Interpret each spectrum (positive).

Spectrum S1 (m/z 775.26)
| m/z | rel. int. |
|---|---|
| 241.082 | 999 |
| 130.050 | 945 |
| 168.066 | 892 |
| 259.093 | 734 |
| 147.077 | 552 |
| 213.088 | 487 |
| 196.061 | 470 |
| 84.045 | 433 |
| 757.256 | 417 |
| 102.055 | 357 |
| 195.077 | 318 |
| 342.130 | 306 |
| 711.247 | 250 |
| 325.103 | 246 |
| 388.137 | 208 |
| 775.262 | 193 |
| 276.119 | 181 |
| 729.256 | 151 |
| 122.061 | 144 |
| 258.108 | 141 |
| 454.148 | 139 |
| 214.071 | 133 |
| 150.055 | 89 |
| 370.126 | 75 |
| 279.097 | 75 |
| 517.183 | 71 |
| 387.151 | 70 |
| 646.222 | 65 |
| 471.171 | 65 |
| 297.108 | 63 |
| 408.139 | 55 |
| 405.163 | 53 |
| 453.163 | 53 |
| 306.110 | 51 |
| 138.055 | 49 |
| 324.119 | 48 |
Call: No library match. Formula: undetermined. Small ions: 147.077 C5H11N2O3+, 130.050 C5H8NO3+, 122.061 C7H8NO+, 102.055 C4H8NO2+, 84.045 C4H6NO+. Possible markers: 84.045 (glutamate or glutamine fragment). tR 1.0 min.

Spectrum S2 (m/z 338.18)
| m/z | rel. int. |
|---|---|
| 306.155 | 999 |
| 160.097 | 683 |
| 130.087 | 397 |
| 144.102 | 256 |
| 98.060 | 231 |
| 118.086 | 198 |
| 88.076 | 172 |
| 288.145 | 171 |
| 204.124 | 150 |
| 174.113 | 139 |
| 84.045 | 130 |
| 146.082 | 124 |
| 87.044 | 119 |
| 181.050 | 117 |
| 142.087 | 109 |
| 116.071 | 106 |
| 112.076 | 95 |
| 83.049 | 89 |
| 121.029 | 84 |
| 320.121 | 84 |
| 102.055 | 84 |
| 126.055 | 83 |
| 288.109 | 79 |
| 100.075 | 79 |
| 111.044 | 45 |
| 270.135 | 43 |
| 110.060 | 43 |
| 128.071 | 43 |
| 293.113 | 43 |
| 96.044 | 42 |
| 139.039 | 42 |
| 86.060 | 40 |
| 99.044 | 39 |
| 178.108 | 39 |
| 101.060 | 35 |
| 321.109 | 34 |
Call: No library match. Formula: undetermined. Small ions: 174.113 C8H16NO3+, 160.097 C7H14NO3+, 146.082 C6H12NO3+, 144.102 C7H14NO2+, 142.087 C7H12NO2+, 130.087 C6H12NO2+, 126.055 C6H8NO2+, 118.086 C5H12NO2+, 116.071 C5H10NO2+, 112.076 C6H10NO+, 102.055 C4H8NO2+, 98.060 C5H8NO+, 88.076 C4H10NO+, 87.044 C4H7O2+, 84.045 C4H6NO+, 83.049 C5H7O+. tR 1.0 min.

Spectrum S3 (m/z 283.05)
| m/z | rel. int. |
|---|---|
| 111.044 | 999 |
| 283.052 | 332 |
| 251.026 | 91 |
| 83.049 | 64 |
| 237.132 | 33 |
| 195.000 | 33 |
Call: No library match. Formula: undetermined. Small ions: 111.044 C6H7O2+, 83.049 C5H7O+. tR 1.1 min.

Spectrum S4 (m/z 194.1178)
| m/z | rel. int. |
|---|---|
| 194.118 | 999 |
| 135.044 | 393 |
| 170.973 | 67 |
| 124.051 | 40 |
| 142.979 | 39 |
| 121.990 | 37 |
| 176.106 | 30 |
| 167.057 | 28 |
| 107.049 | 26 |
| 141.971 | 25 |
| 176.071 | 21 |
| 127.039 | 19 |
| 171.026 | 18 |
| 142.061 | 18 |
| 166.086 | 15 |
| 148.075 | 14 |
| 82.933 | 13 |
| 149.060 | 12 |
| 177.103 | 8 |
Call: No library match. Formula: undetermined. Small ions: 124.051 C5H6N3O+, 107.049 C7H7O+. tR 1.1 min.

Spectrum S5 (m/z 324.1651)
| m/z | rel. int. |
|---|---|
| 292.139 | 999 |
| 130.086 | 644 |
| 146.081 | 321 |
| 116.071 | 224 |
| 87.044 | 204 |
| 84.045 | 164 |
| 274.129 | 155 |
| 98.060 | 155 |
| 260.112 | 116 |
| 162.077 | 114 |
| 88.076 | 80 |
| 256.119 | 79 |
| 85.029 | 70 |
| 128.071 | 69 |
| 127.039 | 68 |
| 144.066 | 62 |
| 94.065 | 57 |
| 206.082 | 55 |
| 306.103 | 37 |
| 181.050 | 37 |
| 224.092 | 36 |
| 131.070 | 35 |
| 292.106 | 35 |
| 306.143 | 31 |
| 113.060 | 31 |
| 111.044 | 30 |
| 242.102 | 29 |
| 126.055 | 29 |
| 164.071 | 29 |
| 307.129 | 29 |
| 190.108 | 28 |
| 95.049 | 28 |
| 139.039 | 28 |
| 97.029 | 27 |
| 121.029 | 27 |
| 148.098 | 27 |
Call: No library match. Formula: undetermined. Small ions: 146.081 C6H12NO3+, 144.066 C6H10NO3+, 130.086 C6H12NO2+, 116.071 C5H10NO2+, 98.060 C5H8NO+, 94.065 C6H8N+, 88.076 C4H10NO+, 87.044 C4H7O2+, 85.029 C4H5O2+, 84.045 C4H6NO+. Possible markers: 84.045 (glutamate or glutamine fragment). tR 1.1 min.

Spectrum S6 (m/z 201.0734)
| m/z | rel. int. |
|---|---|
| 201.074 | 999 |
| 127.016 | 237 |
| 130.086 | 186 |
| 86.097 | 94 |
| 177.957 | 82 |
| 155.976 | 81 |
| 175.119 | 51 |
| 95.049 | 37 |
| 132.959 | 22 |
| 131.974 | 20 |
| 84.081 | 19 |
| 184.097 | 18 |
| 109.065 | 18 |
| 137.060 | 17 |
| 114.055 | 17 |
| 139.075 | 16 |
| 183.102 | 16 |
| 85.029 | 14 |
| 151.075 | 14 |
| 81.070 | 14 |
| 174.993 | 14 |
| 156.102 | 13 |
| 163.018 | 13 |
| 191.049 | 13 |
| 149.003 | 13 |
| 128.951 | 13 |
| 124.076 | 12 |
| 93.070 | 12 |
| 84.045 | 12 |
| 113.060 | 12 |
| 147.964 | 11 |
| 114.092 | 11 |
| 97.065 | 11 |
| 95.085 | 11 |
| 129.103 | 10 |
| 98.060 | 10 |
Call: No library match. Formula: undetermined. Small ions: 124.076 C7H10NO+, 84.045 C4H6NO+. tR 1.1 min.

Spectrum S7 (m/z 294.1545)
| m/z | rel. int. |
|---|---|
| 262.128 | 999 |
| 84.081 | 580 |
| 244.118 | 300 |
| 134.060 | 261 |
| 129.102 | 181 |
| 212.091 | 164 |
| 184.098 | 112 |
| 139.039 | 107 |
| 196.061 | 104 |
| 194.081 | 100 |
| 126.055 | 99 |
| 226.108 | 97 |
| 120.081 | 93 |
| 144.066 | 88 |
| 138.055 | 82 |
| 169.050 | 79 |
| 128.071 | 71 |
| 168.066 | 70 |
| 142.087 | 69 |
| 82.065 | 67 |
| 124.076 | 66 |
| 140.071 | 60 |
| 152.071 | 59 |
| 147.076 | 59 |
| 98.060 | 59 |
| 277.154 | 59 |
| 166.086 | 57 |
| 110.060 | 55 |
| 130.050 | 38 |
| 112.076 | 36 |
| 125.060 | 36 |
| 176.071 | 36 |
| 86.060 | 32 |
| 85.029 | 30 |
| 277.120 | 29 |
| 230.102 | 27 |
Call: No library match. Formula: undetermined. Small ions: 152.071 C8H10NO2+, 147.076 C5H11N2O3+, 144.066 C6H10NO3+, 142.087 C7H12NO2+, 138.055 C7H8NO2+, 129.102 C6H13N2O+, 128.071 C6H10NO2+, 126.055 C6H8NO2+, 124.076 C7H10NO+, 120.081 C8H10N+, 98.060 C5H8NO+, 84.081 C5H10N+, 82.065 C5H8N+. Possible markers: 84.081 (lysine or pipecolate immonium). tR 1.2 min.

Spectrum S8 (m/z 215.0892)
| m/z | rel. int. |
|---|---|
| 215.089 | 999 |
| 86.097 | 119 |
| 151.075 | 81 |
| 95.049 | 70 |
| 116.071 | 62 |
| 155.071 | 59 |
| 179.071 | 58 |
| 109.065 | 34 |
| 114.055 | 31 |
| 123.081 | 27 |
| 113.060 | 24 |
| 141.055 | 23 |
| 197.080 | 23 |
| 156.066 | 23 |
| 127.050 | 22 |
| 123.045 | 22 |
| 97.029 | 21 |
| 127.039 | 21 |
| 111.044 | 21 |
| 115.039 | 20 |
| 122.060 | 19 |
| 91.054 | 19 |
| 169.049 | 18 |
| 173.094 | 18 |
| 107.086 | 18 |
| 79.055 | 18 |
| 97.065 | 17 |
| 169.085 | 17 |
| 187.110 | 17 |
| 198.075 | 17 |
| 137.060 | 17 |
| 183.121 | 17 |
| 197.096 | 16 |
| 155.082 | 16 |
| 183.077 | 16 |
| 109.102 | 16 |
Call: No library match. Formula: undetermined. Small ions: 156.066 C7H10NO3+, 122.060 C7H8NO+, 91.054 C7H7+, 79.055 C6H7+. Possible markers: 91.054 (benzyl or tropylium). tR 1.4 min.

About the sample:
Source given for the study: environmental samples
Mass spectrometer: Q Exactive
Extract: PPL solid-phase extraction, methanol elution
Material: seawater dissolved organic matter
Method: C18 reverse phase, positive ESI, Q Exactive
Latitude and longitude as deposited: 34.85 N, 121.43 W
Title: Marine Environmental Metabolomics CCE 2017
